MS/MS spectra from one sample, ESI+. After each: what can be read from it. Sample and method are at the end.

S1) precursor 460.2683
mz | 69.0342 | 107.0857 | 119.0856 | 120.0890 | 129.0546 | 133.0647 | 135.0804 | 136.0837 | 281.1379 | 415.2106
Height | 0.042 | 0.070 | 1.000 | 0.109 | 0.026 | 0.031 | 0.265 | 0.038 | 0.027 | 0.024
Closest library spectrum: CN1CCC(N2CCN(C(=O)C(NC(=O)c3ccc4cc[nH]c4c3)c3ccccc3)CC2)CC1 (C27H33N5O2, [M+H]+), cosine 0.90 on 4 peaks; too weak to name it. Candidate ion formulas, none certain: C26H38NO6+ 0.75. Under C26H38NO6+: fragments: 135.0804 C9H11O+, 119.0856 C9H11+, 107.0857 C8H11+, 69.0342 C4H5O+. Retention time: 4.8 min.

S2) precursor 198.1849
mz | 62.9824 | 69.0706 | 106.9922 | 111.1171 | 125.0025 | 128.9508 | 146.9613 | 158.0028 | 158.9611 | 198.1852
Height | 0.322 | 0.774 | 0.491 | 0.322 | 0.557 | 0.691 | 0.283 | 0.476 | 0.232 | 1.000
Reads as inorganic or metal-containing ion. A better scan would help confirm this. Estimated probability 0.78. Retention time: 4.8 min.

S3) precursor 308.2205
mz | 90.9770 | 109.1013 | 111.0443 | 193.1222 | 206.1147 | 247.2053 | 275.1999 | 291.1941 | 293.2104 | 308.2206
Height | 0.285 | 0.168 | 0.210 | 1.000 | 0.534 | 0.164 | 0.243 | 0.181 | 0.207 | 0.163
Neutral losses: NH3 to 291.1941. Low-mass fragments fit 111.0443 C6H7O2+, 109.1013 C8H13+. Retention time: 4.8 min.

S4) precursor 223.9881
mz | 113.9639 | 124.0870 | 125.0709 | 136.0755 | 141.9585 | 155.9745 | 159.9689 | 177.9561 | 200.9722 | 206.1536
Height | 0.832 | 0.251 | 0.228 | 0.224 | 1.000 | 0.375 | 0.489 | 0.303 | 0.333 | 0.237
Reads as inorganic or metal-containing ion. Estimated probability 0.80. Retention time: 4.8 min.

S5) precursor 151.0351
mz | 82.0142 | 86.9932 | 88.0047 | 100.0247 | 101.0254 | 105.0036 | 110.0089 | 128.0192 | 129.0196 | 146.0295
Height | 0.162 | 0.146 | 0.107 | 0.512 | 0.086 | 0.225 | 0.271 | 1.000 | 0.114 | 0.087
Reads as magnesium adduct ion (MgC5H7N2O2+). Estimated probability 0.79. Retention time: 4.8 min.

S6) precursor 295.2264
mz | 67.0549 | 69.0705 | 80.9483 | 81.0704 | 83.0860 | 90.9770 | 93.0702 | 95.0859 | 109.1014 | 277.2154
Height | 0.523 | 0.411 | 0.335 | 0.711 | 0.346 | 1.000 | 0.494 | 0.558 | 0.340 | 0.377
Likely formula C18H30O3 ([M+H]+, ion C18H31O3+). Estimated probability 0.83. Retention time: 4.8 min.
Annotated peaks: 67.0549 C5H7+ | 69.0705 C5H9+ | 81.0704 C6H9+ | 83.0860 C6H11+ | 93.0702 C7H9+ | 95.0859 C7H11+ | 109.1014 C8H13+ | 277.2154 C18H29O2+

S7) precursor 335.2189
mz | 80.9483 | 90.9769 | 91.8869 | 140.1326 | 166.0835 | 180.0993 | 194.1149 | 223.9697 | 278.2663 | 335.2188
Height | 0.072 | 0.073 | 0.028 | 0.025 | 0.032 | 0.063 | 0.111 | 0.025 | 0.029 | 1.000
Ion formula C18H32NaO4+; adduct and structure open. A better scan would help confirm this. Retention time: 4.8 min.

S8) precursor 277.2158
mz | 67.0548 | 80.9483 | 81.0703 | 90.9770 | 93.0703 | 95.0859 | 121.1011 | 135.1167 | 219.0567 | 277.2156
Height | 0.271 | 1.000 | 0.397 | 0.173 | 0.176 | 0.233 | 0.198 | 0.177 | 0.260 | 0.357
Ion formula C18H29O2+; adduct and structure open. Estimated probability 1.00. Retention time: 4.8 min.
Annotated peaks: 67.0548 C5H7+ | 81.0703 C6H9+ | 93.0703 C7H9+ | 95.0859 C7H11+ | 121.1011 C9H13+ | 135.1167 C10H15+ | 277.2156 C18H29O2+ (precursor)

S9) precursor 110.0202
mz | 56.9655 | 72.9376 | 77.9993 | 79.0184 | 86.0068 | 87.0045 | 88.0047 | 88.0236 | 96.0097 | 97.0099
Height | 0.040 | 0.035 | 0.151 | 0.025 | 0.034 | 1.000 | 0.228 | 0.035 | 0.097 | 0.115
Reads as magnesium adduct ion (MgC2H4N3O+). Estimated probability 0.91. Retention time: 4.9 min.

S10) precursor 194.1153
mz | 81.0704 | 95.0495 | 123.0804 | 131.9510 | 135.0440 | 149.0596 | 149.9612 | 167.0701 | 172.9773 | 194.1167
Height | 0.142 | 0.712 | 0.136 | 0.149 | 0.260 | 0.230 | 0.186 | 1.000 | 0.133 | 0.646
Reads as inorganic or metal-containing ion. A better scan would help confirm this. Estimated probability 0.78. Retention time: 4.9 min.

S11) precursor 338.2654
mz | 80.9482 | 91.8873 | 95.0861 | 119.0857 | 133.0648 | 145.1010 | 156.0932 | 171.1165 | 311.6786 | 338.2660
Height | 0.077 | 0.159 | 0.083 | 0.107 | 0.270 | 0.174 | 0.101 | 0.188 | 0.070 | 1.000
Ion formula C18H37NNaO3+; adduct and structure open. This ion alone may not settle the call. Retention time: 4.9 min.

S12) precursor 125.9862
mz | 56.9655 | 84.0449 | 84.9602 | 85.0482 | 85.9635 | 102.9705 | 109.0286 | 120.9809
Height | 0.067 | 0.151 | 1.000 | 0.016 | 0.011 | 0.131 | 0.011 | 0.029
Reads as calcium adduct ion (CaC3H4NO2+). Estimated probability 0.65. Retention time: 4.9 min.

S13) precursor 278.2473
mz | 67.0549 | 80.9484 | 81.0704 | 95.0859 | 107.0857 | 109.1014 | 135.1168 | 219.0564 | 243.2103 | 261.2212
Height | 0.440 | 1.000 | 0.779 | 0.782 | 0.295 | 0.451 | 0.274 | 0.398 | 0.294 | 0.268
Ion formula probably C18H32NO+. Estimated probability 0.64. Retention time: 4.9 min.
Annotated peaks: 67.0549 C5H7+ | 81.0704 C6H9+ | 95.0859 C7H11+ | 107.0857 C8H11+ | 109.1014 C8H13+ | 135.1168 C10H15+ | 243.2103 C18H27+ | 261.2212 C18H29O+

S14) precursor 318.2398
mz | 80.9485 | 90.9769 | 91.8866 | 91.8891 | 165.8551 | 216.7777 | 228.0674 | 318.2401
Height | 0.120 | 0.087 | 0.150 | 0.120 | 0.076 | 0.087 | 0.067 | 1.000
Ion formula probably C18H33NNaO2+. This ion alone may not settle the call. Retention time: 5.0 min.

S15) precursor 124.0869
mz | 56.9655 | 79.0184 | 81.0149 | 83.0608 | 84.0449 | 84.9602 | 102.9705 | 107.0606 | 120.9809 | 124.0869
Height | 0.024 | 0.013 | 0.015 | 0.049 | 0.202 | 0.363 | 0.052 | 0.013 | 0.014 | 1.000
Ion formula probably C6H10N3+. A better scan would help confirm this. Retention time: 5.0 min.

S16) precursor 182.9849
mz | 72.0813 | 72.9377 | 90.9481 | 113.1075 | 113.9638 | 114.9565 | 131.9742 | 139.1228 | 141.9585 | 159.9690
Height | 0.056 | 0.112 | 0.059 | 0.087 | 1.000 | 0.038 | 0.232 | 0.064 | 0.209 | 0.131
Reads as inorganic or metal-containing ion. Estimated probability 0.80. Retention time: 5.0 min.

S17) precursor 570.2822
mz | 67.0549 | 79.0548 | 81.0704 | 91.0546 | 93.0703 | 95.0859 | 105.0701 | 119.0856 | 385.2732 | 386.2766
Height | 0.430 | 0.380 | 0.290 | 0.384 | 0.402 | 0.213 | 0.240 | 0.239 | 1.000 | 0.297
Likely the lipid LPS 22:6 (C28H44NO9P, [M+H]+). Estimated probability 0.88. Retention time: 5.0 min.
Annotated peaks: 67.0549 C5H7+ | 79.0548 C6H7+ | 81.0704 C6H9+ | 91.0546 C7H7+ | 93.0703 C7H9+ | 95.0859 C7H11+ | 105.0701 C8H9+ | 119.0856 C9H11+ | 385.2732 C25H37O3+

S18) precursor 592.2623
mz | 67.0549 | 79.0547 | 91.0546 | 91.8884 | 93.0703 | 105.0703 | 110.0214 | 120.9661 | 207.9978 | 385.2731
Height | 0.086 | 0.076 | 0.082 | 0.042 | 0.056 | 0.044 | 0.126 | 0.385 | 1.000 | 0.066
Tentatively the lipid LPS 22:6 (C28H44NO9P, [M+Na]+). Estimated probability 0.51. Retention time: 5.0 min.
Annotated peaks: 67.0549 C5H7+ | 79.0547 C6H7+ | 91.0546 C7H7+ | 93.0703 C7H9+ | 105.0703 C8H9+ | 110.0214 C3H5NNaO2+ | 207.9978 C3H8NNaO6P+ | 385.2731 C25H37O3+

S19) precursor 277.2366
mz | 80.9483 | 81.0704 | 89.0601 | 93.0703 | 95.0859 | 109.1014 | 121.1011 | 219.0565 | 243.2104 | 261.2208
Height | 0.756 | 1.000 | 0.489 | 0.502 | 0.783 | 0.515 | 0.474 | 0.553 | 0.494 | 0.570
Likely formula C15H32O4 ([M+H]+, ion C15H33O4+). Estimated probability 0.84. Retention time: 5.1 min.
Annotated peaks: 81.0704 C6H9+ | 93.0703 C7H9+ | 95.0859 C7H11+ | 109.1014 C8H13+ | 121.1011 C9H13+

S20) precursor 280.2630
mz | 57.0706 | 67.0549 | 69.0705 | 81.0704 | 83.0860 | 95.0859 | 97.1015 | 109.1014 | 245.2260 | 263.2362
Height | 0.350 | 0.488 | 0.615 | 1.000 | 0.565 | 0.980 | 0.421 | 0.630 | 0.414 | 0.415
Tentatively the lipid FA 18:2 amide (C18H33NO, [M+H]+). Estimated probability 0.66. Retention time: 5.1 min.
Annotated peaks: 57.0706 C4H9+ | 67.0549 C5H7+ | 69.0705 C5H9+ | 81.0704 C6H9+ | 83.0860 C6H11+ | 95.0859 C7H11+ | 97.1015 C7H13+ | 109.1014 C8H13+ | 245.2260 C18H29+ | 263.2362 C18H31O+

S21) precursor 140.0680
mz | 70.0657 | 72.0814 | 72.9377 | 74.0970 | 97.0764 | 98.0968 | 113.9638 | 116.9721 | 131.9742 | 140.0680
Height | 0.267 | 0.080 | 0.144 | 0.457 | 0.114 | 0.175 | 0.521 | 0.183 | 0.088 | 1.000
Unassigned. Retention time: 5.1 min.

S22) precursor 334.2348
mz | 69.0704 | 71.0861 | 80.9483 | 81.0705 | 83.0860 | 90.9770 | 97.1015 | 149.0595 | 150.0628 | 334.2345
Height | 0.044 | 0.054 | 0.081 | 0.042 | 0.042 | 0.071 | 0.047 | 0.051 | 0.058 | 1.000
Ion formula C18H33NNaO3+; adduct and structure open. This ion alone may not settle the call. Retention time: 5.1 min.

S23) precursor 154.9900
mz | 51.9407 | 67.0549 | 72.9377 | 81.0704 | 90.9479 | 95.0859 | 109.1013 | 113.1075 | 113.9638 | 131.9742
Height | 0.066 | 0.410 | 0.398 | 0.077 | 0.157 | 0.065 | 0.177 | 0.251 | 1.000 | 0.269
Reads as iron adduct ion (FeC4H7N2O+). Estimated probability 0.94. Retention time: 5.1 min.

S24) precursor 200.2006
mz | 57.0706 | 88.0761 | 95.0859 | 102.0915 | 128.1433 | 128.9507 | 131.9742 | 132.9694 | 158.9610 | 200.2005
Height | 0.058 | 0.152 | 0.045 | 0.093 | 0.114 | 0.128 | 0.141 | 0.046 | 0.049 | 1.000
Likely formula C12H25NO ([M+H]+, ion C12H26NO+). Retention time: 5.2 min.

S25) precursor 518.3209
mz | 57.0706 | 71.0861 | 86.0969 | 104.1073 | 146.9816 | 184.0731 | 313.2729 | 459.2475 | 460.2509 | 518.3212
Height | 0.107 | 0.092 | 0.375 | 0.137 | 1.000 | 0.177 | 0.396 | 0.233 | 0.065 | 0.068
Likely the lipid LPC 16:0 (C24H50NO7P, [M+Na]+). Estimated probability 0.71. Retention time: 5.2 min.
Annotated peaks: 57.0706 C4H9+ | 71.0861 C5H11+ | 86.0969 C5H12N+ | 104.1073 C5H14NO+ | 146.9816 C2H5NaO4P+ | 313.2729 C19H37O3+ | 459.2475 C21H41NaO7P+ | 518.3212 C24H50NNaO7P+ (precursor)

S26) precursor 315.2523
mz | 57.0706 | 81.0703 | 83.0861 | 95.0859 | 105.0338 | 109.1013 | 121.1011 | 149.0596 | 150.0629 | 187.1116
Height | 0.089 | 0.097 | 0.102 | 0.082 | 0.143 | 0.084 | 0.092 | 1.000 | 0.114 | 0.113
Ion formula C18H35O4+; adduct and structure open. Retention time: 5.2 min.

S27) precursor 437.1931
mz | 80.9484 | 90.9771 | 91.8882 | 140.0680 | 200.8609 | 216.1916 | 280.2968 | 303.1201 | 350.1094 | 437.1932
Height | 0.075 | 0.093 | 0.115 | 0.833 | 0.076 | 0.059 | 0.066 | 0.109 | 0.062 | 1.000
Ion formula probably C24H30NaO6+. This ion alone may not settle the call. Retention time: 5.2 min.

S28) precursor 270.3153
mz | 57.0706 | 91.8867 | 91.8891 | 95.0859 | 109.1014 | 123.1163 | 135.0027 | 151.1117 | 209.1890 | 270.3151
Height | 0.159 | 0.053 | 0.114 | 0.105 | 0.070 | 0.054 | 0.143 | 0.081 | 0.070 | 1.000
Ion formula probably C18H40N+. The call may need more than this one scan. Retention time: 5.2 min.

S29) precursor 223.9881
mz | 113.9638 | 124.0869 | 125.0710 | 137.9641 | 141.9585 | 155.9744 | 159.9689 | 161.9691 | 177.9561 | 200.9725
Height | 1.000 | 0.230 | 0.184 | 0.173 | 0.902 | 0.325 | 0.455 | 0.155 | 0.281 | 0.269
Reads as inorganic or metal-containing ion. Estimated probability 0.80. Retention time: 5.2 min.

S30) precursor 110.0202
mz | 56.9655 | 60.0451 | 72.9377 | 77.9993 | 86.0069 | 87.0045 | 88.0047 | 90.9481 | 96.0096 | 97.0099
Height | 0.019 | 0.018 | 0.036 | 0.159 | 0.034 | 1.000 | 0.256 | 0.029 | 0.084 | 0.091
Reads as magnesium adduct ion (MgC2H4N3O+). A better scan would help confirm this. Estimated probability 0.89. Retention time: 5.2 min.

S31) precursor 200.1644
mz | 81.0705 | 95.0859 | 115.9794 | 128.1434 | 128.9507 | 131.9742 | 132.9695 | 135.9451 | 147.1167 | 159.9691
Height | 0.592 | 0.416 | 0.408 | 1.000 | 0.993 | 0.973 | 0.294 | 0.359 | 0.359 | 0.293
Ion formula probably C11H22NO2+. Some main peaks are unassigned, so the spectrum may be mixed. Retention time: 5.2 min.

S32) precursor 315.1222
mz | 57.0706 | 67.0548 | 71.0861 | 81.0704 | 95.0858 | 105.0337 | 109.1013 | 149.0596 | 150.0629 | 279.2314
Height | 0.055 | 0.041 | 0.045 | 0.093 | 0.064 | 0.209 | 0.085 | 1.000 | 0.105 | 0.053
Likely Diethylene glycol dibenzoate, O=C(OCCOCCOC(=O)c1ccccc1)c1ccccc1 (C18H18O5, [M+H]+). Estimated probability 0.81. Retention time: 5.2 min.
Possible structures for C18H18O5 [M+H]+ (probability): Diethylene glycol dibenzoate, O=C(OCCOCCOC(=O)c1ccccc1)c1ccccc1: 81% | other: 19%
Annotated peaks: 57.0706 C4H9+ | 67.0548 C5H7+ | 71.0861 C5H11+ | 81.0704 C6H9+ | 95.0858 C7H11+ | 105.0337 C7H5O+ benzoyl | 109.1013 C8H13+ | 149.0596 C9H9O2+ (piece *CCOC(=O)c1ccccc1)

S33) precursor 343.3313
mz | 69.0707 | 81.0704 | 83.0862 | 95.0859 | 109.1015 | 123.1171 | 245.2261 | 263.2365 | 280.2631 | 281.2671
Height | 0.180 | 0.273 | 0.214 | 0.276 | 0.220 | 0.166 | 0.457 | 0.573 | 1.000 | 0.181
Candidate ion formulas, none certain: C20H43N2O2+ 0.25. Low-mass fragments fit 123.1171 C9H15+, 109.1015 C8H13+, 95.0859 C7H11+. Retention time: 5.3 min.

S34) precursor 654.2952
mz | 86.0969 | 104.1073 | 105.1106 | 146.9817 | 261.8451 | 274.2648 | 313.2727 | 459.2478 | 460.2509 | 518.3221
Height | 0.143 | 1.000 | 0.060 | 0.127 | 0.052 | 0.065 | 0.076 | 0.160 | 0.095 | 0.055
Low-mass fragments fit 104.1073 C5H14NO+, 86.0969 C5H12N+. Retention time: 5.3 min.

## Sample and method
Sample origin: Homo sapiens
MS platform: Q Exactive
Study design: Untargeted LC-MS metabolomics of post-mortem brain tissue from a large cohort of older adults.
Material: brain tissue
Dataset: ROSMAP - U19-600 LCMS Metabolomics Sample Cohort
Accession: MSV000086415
